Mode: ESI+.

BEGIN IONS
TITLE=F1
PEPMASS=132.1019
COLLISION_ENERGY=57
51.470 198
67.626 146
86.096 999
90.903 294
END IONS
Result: Ion C6H14NO2+, likely [M+H]+ of C6H13NO2; structure open. Likely class: Carboxylic acids and derivatives. This scan alone may not settle the call. Retention 723 s.
Peak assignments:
86.096 C5H12N+ (loss of CH2O2)
Chance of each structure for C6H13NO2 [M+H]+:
Isoleucine, CCC(C)C(N)C(=O)O: 27%
Leucine, CC(C)CC(N)C(=O)O: 3%
other: 70%

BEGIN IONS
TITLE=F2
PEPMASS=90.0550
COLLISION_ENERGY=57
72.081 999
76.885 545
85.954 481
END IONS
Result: Tentative composition C3H8NO2+. Much of the strong signal is not assigned to this ion. Retention 722 s.

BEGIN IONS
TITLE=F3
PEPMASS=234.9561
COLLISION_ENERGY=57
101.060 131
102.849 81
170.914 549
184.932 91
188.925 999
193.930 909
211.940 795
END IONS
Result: Likely inorganic or metal-containing ion. Retention 721 s.

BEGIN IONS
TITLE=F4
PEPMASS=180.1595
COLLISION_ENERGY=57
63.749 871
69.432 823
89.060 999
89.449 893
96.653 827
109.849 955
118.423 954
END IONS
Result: Composition C8H22NO3+; not identified further. This scan alone may not settle the call. Much of the strong signal is not assigned to this ion. Retention 721 s.

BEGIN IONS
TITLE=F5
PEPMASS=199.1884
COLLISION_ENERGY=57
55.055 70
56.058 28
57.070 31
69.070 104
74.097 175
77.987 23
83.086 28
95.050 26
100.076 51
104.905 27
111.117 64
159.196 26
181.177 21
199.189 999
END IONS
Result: Neutral losses: H2O to 181.177. By mass alone: 74.097 C4H12N+. Formula: undetermined. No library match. Retention 722 s.

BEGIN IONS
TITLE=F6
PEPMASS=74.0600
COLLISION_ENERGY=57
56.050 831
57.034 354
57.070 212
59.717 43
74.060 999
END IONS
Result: [M+H]+ of C3H7NO; best candidate, uncertain: Aminoacetone, CC(=O)CN. The spectrum may be mixed. Retention 720 s.
Peak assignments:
56.050 C3H6N+ (loss of H2O)
57.034 C3H5O+ (loss of NH3)
74.060 precursor
Chance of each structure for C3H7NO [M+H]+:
Aminoacetone, CC(=O)CN: 52%
other: 48%

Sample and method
Source: Homo sapiens; Rickettsia parkeri
Acquired on: Thermo Q Exactive HF hybrid Orbitrap
Time: 4 days
Material: A549 cells
Treatment: Rickettsia parkeri infection
Strain: A549
Sample metadata: genotype: Rickettsia parkeri & human
Dataset: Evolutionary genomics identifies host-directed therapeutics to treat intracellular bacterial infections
